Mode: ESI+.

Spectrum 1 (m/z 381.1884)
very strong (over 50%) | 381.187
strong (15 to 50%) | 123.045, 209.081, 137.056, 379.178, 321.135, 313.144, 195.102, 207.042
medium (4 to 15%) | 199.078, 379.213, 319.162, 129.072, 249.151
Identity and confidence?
Best ion formula, uncertain: C18H30NaO7+. The call may need more than this one scan. Observed at 13.6 min.

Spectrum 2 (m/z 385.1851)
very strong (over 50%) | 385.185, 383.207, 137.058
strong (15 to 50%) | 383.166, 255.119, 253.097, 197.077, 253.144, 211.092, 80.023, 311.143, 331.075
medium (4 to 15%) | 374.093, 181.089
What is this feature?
Best ion formula, uncertain: C19H29O8+. This scan alone may not settle the call. Much of the strong signal is not assigned to this ion. Observed at 13.6 min.

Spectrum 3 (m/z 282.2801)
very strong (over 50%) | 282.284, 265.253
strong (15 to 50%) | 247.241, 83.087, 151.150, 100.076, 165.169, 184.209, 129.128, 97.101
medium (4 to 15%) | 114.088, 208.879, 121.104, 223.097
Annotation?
Neutral losses: NH3 to 265.253. Low-mass fragments fit 129.128 C8H17O+, 100.076 C5H10NO+, 97.101 C7H13+. Observed at 13.6 min.

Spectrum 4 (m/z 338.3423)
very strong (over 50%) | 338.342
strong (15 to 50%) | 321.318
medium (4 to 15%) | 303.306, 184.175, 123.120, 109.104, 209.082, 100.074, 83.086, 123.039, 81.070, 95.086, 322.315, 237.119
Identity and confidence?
Best ion formula, uncertain: C22H44NO+. Observed at 13.6 min.

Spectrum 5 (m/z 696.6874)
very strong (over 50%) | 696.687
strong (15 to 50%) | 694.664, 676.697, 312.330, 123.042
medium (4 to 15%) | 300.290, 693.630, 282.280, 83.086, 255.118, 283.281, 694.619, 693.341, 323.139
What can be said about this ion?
Best ion formula, uncertain: C44H90NO4+. This scan alone may not settle the call. Observed at 13.6 min.

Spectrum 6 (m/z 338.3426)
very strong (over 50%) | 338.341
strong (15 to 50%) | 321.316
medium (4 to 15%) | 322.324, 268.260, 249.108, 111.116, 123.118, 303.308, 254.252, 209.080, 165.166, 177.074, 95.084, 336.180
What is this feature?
Tentatively the lipid FA 22:1 amide (C22H43NO, [M+H]+). Observed at 13.6 min.

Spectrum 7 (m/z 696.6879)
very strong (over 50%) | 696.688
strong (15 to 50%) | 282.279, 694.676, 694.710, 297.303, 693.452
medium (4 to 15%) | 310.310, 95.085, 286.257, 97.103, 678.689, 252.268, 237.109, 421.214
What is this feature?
Tentatively the lipid Cer 44:0;O3 (C44H89NO4, [M+H]+). Observed at 13.6 min.

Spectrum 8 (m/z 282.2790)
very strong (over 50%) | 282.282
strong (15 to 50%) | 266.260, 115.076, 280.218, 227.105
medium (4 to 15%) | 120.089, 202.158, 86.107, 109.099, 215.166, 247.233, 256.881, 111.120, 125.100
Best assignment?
No confident match or formula. Observed at 13.6 min.

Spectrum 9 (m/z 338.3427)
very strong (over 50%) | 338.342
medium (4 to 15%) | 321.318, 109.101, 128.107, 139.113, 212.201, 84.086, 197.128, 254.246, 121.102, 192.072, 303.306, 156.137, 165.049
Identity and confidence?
Best ion formula, uncertain: C22H44NO+. Observed at 13.6 min.

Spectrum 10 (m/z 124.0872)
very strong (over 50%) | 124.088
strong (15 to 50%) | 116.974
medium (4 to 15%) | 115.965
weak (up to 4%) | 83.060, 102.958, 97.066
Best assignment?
Likely inorganic or metal-containing ion. Observed at 13.6 min.

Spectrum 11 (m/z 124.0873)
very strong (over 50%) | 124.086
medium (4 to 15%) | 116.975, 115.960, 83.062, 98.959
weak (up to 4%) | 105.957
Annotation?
Best ion formula, uncertain: C6H10N3+. This scan alone may not settle the call. Observed at 13.7 min.

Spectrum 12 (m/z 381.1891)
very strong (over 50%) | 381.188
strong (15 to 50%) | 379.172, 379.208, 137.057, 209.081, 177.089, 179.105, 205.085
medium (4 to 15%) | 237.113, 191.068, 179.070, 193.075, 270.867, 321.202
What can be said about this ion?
Best ion formula, uncertain: C18H30NaO7+. The call may need more than this one scan. Observed at 13.7 min.

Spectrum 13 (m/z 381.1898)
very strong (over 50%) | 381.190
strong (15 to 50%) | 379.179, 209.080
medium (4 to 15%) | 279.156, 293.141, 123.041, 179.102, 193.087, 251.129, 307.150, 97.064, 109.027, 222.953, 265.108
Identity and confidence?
Best ion formula, uncertain: C20H29O7+. This scan alone may not settle the call. Observed at 13.7 min.

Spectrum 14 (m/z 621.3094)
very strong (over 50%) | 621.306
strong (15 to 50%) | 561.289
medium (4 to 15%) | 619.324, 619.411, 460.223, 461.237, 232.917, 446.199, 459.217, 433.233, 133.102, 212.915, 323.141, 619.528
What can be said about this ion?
Best ion formula, uncertain: C37H41N4O5+. This scan alone may not settle the call. Observed at 13.7 min.

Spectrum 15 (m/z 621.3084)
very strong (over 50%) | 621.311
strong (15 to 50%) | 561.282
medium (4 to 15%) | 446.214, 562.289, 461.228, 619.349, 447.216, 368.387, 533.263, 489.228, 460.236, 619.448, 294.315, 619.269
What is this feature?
Best ion formula, uncertain: C37H41N4O5+. Observed at 13.7 min.

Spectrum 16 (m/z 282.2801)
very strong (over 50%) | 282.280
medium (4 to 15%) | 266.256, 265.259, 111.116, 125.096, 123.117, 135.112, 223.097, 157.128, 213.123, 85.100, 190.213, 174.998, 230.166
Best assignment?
Best ion formula, uncertain: C18H36NO+. This scan alone may not settle the call. Observed at 13.7 min.

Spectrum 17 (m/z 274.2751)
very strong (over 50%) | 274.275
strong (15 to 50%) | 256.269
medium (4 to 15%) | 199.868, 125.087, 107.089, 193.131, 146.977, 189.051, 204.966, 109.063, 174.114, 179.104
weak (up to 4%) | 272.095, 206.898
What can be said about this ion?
Best ion formula, uncertain: C16H36NO2+. This scan alone may not settle the call. Observed at 13.7 min.

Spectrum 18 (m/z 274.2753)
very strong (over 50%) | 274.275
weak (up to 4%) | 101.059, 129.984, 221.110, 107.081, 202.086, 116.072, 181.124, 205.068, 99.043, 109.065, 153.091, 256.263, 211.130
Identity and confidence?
Best ion formula, uncertain: C16H36NO2+. This scan alone may not settle the call. Observed at 13.8 min.

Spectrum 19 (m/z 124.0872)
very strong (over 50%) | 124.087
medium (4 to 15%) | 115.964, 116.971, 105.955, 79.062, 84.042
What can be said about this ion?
Best ion formula, uncertain: C6H10N3+. This scan alone may not settle the call. Observed at 13.8 min.

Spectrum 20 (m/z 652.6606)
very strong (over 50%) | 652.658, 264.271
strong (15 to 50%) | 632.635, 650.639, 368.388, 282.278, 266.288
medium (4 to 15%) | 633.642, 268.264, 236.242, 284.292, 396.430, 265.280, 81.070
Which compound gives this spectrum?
Best ion formula, uncertain: C42H86NO3+. Observed at 13.8 min.

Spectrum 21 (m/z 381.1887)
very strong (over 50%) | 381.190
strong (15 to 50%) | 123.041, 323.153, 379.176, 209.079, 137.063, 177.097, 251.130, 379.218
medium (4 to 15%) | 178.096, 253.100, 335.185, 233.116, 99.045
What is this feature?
Best ion formula, uncertain: C18H30NaO7+. The call may need more than this one scan. Observed at 13.8 min.

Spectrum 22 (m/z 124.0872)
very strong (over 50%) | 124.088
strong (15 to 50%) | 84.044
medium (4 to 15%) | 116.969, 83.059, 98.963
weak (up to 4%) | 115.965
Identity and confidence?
Ion formula C6H10N3+; adduct and structure open. This scan alone may not settle the call. Observed at 13.8 min.

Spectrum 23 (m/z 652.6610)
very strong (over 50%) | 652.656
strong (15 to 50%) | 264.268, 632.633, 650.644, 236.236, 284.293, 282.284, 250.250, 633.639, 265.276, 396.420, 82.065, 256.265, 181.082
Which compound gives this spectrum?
Tentative formulas, best first: C42H86NO3+ (score 0.85, explains 43%). Top candidate: [M+H]+ of C42H85NO3. Assuming C42H86NO3+: assigned ions: 396.420 C26H54NO+, 264.268 C18H34N+, 82.065 C5H8N+. Observed at 13.8 min.

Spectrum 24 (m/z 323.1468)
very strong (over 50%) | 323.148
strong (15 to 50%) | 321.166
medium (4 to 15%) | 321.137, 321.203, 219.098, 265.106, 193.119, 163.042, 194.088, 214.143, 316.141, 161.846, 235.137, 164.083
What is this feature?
Best ion formula, uncertain: C15H24NaO6+. The call may need more than this one scan. Observed at 13.8 min.

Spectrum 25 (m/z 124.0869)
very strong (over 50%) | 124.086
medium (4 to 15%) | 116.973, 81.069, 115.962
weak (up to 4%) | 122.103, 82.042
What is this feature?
Best ion formula, uncertain: C6H10N3+. Observed at 13.8 min.

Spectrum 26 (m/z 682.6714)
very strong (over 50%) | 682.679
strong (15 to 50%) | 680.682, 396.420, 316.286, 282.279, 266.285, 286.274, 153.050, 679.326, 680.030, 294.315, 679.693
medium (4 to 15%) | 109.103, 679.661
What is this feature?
Unknown. Observed at 13.8 min.

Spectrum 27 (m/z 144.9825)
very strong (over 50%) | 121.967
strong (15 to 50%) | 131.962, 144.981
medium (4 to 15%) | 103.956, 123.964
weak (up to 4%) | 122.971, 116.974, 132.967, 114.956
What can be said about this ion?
Likely inorganic or metal-containing ion. Observed at 13.8 min.

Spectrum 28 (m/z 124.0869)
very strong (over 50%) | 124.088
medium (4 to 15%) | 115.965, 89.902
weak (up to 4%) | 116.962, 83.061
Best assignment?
Best ion formula, uncertain: C6H10N3+. This scan alone may not settle the call. Observed at 13.8 min.

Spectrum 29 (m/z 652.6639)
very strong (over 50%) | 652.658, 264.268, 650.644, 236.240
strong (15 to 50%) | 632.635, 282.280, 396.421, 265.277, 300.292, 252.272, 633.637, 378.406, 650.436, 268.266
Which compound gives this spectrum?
Best ion formula, uncertain: C42H86NO3+. This scan alone may not settle the call. Observed at 13.8 min.

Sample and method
Source: Citrus sinensis
Mass spectrometer: maXis 4G
Preparation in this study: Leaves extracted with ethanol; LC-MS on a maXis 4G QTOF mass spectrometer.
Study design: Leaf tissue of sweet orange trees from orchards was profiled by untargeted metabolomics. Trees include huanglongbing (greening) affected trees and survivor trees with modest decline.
Material: leaf
Extract: ethanol
Method: maXis 4G LC-MS
Project: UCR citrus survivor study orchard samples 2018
